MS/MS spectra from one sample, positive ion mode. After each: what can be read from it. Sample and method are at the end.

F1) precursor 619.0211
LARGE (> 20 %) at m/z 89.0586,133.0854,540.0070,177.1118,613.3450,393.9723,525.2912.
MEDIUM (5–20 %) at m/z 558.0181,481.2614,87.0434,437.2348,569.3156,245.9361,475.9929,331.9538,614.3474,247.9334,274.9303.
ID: By mass alone: 133.0854 C6H13O3+, 87.0434 C4H7O2+. Commonly read as 133.0854 (polyethylene glycol unit), though other structures fit. Formula: undetermined. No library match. Elutes at 234 s.

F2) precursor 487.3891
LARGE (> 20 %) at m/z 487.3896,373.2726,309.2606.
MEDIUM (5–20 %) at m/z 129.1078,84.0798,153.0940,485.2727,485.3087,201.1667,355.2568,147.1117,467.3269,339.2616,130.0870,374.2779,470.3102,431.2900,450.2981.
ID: Ion formula probably C30H51N2O3+. Elutes at 265 s.

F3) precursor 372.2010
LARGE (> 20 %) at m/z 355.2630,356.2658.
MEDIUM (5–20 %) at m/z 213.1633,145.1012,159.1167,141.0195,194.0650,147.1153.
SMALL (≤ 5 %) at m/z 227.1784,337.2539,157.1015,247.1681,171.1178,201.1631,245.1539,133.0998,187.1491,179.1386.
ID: Ion formula probably C18H30NO7+. Another ion of the same compound would help confirm this. Some main peaks are unassigned, so the spectrum may be mixed. Elutes at 253 s.

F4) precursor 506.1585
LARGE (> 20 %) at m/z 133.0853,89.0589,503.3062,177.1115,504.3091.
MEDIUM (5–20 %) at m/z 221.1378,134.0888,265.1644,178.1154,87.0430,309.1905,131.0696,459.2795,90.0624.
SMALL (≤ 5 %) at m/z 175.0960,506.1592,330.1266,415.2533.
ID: By mass alone: 133.0853 C6H13O3+, 131.0696 C6H11O3+, 89.0589 C4H9O2+. Commonly read as 133.0853 (polyethylene glycol unit), 89.0589 (polyethylene glycol unit), though other structures fit. Formula: undetermined. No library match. Elutes at 180 s.

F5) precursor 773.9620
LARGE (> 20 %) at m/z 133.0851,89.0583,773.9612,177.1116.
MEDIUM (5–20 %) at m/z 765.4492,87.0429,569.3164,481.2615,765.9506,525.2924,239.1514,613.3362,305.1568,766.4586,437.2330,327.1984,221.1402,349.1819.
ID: By mass alone: 133.0851 C6H13O3+. Commonly read as 133.0851 (polyethylene glycol unit), though other structures fit. Formula: undetermined. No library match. Elutes at 226 s.

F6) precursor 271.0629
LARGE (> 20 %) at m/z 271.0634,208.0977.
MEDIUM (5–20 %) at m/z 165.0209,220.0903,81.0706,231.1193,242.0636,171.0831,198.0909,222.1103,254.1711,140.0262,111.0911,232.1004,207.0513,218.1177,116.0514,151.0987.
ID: Ion formula probably C15H12ClN2O+. Elutes at 257 s.

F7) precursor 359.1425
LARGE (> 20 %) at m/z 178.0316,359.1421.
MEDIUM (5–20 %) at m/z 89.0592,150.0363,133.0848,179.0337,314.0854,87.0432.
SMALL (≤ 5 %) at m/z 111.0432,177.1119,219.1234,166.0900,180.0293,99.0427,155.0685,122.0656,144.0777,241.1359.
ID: [M+H]+ of C19H22N2O3S; best candidate, uncertain: Deacetyl-O-demethyldiltiazem, CN(C)CCN1C(=O)C(O)C(c2ccc(O)cc2)Sc2ccccc21. Likely class: Benzothiazepines. Confidence 0.68. Elutes at 195 s.
Fragment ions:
- m/z 87.0432 C4H7O2+
- m/z 111.0432 C6H7O2+
- m/z 150.0363 C8H8NS+
- m/z 178.0316 C9H8NOS+ (loss of C10H15NO2)
- m/z 359.1421 C19H23N2O3S+ precursor
Structure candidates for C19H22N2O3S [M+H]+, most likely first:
- Deacetyl-O-demethyldiltiazem, CN(C)CCN1C(=O)C(O)C(c2ccc(O)cc2)Sc2ccccc21: 0.68
- other: 0.32

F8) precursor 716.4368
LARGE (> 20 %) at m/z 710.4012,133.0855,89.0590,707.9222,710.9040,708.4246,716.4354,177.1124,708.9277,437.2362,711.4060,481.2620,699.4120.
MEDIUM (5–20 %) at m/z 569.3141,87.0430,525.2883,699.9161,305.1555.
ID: By mass alone: 133.0855 C6H13O3+, 89.0590 C4H9O2+. Commonly read as 133.0855 (polyethylene glycol unit), 89.0590 (polyethylene glycol unit), though other structures fit. Formula: undetermined. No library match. Elutes at 222 s.

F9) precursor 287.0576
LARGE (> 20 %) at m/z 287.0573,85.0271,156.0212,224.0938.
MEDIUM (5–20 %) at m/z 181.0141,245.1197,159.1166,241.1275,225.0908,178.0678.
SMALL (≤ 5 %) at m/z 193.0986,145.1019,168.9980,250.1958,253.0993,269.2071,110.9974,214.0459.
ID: Formula: undetermined. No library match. Elutes at 242 s.

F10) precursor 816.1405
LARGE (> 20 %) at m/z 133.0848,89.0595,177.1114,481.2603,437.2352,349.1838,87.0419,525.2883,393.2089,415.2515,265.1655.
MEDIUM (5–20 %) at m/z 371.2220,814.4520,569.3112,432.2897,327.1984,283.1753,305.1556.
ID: By mass alone: 89.0595 C4H9O2+. Commonly read as 89.0595 (polyethylene glycol unit), though other structures fit. Formula: undetermined. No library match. Elutes at 236 s.

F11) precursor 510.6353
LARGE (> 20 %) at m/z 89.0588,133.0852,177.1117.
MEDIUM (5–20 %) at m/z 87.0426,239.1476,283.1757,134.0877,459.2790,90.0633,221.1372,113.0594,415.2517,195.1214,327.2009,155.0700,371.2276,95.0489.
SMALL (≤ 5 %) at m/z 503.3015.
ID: By mass alone: 155.0700 C8H11O3+, 133.0852 C6H13O3+, 113.0594 C6H9O2+, 95.0489 C6H7O+, 89.0588 C4H9O2+. Commonly read as 133.0852 (polyethylene glycol unit), 89.0588 (polyethylene glycol unit), though other structures fit. Formula: undetermined. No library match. Elutes at 225 s.

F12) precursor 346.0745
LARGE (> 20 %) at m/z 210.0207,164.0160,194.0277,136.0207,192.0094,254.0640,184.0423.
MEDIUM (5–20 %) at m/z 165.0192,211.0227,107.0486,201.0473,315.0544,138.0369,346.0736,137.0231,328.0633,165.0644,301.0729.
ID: [M+H]+ of C17H15NO5S; best candidate, uncertain: O=C(O)CN1C(=O)C(O)C(c2ccc(O)cc2)Sc2ccccc21. Likely class: Benzothiazepines. Confidence 0.65. Elutes at 233 s.
Fragment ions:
- m/z 107.0486 C7H7O+
- m/z 136.0207 C7H6NS+
- m/z 138.0369 C7H8NS+
- m/z 164.0160 C8H6NOS+ (loss of C9H10O4)
- m/z 184.0423 C8H10NO2S+ (loss of C9H6O3)
- m/z 210.0207 C9H8NO3S+ (loss of C8H8O2)
- m/z 315.0544 C16H13NO4S+•
- m/z 328.0633 C17H14NO4S+ (loss of H2O)
- m/z 346.0736 C17H16NO5S+ precursor
Structure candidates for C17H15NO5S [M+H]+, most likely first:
- O=C(O)CN1C(=O)C(O)C(c2ccc(O)cc2)Sc2ccccc21: 0.65
- other: 0.35

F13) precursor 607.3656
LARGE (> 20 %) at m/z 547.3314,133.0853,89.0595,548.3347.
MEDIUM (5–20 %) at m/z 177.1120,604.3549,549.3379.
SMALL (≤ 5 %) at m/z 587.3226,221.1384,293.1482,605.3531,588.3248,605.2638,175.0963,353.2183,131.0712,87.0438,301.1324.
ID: By mass alone: 133.0853 C6H13O3+, 89.0595 C4H9O2+. Commonly read as 133.0853 (polyethylene glycol unit), 89.0595 (polyethylene glycol unit), though other structures fit. Formula: undetermined. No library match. Elutes at 187 s.

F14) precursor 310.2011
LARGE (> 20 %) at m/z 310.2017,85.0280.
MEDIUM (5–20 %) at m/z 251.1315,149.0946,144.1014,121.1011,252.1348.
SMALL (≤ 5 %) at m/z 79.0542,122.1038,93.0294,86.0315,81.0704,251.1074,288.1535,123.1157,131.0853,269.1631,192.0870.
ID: Likely formula C17H27NO4 ([M+H]+, ion C17H28NO4+). Likely class: Fatty Acyls. Confidence 0.82. Elutes at 242 s.
Fragment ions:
- m/z 79.0542 C6H7+
- m/z 81.0704 C6H9+
- m/z 85.0280 C4H5O2+
- m/z 121.1011 C9H13+ (loss of C8H15NO4)
- m/z 144.1014 C7H14NO2+ (loss of C10H14O2)
- m/z 149.0946 C10H13O+ (loss of C7H15NO3)
- m/z 252.1348 C14H20O4+•
- m/z 310.2017 C17H28NO4+ precursor

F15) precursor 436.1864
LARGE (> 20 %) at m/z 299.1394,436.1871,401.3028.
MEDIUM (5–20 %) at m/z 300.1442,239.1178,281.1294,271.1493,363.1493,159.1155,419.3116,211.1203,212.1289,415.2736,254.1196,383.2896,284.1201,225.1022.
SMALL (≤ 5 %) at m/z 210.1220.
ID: Ion formula probably C24H26N3O5+. Elutes at 262 s.

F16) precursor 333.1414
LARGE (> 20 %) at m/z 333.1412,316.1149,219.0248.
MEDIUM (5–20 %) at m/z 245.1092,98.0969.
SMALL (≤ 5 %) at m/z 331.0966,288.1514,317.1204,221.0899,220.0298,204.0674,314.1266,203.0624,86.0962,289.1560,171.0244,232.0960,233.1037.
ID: [M+H]+ of C15H19F3N2O3, probably Flecainide meta-O-dealkylated, O=C(NCC1CCCCN1)c1cc(O)ccc1OCC(F)(F)F. Confidence 0.75. Elutes at 182 s.
Fragment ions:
- m/z 86.0962 C5H12N+ (*C1CCCCN1)
- m/z 98.0969 C6H12N+ (*CC1CCCCN1)
- m/z 171.0244 C8H5F2O2+ (loss of C7H15FN2O)
- m/z 219.0248 C9H6F3O3+ (*C(=O)c1cc(O)ccc1OCC(F)(F)F)
- m/z 316.1149 C15H17F3NO3+ (loss of NH3)
- m/z 333.1412 C15H20F3N2O3+ precursor
Structure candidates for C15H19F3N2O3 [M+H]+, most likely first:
- Flecainide meta-O-dealkylated, O=C(NCC1CCCCN1)c1cc(O)ccc1OCC(F)(F)F: 0.75
- other: 0.25

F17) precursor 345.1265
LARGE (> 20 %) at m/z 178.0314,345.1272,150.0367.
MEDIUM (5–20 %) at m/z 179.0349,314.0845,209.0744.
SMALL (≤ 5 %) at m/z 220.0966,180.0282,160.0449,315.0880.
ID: [M+H]+ of C18H20N2O3S, probably CNCCN1C(=O)C(O)C(c2ccc(O)cc2)Sc2ccccc21. Confidence 0.78. Elutes at 194 s.
Fragment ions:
- m/z 150.0367 C8H8NS+ (loss of C10H13NO3)
- m/z 178.0314 C9H8NOS+ (loss of C9H13NO2)
- m/z 209.0744 C10H13N2OS+ (loss of C8H8O2)
- m/z 220.0966 C12H14NO3+ (loss of C6H7NS)
- m/z 314.0845 C17H16NO3S+ (loss of CH5N)
- m/z 345.1272 C18H21N2O3S+ precursor
Structure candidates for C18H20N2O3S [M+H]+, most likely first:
- CNCCN1C(=O)C(O)C(c2ccc(O)cc2)Sc2ccccc21: 0.78
- other: 0.22

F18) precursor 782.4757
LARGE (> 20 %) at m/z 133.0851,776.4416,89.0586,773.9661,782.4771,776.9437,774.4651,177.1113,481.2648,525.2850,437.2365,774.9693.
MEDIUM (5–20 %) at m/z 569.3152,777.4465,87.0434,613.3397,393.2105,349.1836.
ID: By mass alone: 133.0851 C6H13O3+, 87.0434 C4H7O2+. Commonly read as 133.0851 (polyethylene glycol unit), though other structures fit. Formula: undetermined. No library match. Elutes at 226 s.

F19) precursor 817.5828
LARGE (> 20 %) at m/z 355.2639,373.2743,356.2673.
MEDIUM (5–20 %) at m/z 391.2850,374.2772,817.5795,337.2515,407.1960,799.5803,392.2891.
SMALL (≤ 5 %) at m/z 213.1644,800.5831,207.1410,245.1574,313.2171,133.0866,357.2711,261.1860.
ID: Composition C48H81O10+; not identified further. A better scan would help confirm this. Elutes at 254 s.

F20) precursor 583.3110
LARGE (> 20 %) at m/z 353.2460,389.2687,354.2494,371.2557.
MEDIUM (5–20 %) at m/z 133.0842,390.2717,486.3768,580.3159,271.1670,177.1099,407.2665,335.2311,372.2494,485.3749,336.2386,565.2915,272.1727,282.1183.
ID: Composition C30H47O11+; not identified further. Elutes at 251 s.

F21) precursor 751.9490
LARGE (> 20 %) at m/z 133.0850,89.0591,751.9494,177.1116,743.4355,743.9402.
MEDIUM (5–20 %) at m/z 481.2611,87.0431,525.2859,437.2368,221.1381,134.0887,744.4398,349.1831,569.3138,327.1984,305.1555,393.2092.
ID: By mass alone: 89.0591 C4H9O2+. Commonly read as 89.0591 (polyethylene glycol unit), though other structures fit. Formula: undetermined. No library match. Elutes at 225 s.

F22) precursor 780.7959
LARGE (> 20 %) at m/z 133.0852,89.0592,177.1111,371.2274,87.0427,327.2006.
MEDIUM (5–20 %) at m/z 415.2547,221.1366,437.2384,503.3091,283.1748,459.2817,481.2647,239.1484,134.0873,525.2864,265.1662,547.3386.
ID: By mass alone: 133.0852 C6H13O3+, 89.0592 C4H9O2+. Commonly read as 133.0852 (polyethylene glycol unit), 89.0592 (polyethylene glycol unit), though other structures fit. Formula: undetermined. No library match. Elutes at 234 s.

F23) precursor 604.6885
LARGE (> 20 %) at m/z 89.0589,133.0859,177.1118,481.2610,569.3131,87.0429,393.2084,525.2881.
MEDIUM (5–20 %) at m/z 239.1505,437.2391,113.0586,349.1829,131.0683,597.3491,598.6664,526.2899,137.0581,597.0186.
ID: By mass alone: 133.0859 C6H13O3+, 89.0589 C4H9O2+. Commonly read as 133.0859 (polyethylene glycol unit), 89.0589 (polyethylene glycol unit), though other structures fit. Formula: undetermined. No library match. Elutes at 234 s.

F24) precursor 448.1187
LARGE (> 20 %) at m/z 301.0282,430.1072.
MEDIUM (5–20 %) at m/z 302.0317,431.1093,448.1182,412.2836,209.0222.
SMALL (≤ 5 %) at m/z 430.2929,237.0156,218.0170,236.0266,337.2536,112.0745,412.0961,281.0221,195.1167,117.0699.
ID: Ion formula probably C17H20F6NO6+. Confidence 0.57. Elutes at 264 s.
Fragment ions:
- m/z 430.1072 C17H18F6NO5+ (loss of H2O)
- m/z 448.1182 C17H20F6NO6+ precursor

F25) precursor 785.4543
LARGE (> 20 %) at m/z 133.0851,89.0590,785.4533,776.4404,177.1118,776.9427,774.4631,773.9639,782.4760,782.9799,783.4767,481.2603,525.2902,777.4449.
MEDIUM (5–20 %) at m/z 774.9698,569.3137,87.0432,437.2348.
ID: By mass alone: 133.0851 C6H13O3+, 89.0590 C4H9O2+, 87.0432 C4H7O2+. Commonly read as 133.0851 (polyethylene glycol unit), 89.0590 (polyethylene glycol unit), though other structures fit. Formula: undetermined. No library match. Elutes at 226 s.

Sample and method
Species: Homo sapiens
Instrument: maXis impact HD
Method: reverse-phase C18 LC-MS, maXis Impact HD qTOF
Material: stool (fecal swab)
Extract: 90% ethanol-water
Dataset: American Gut Phase 1 - Metabolomics
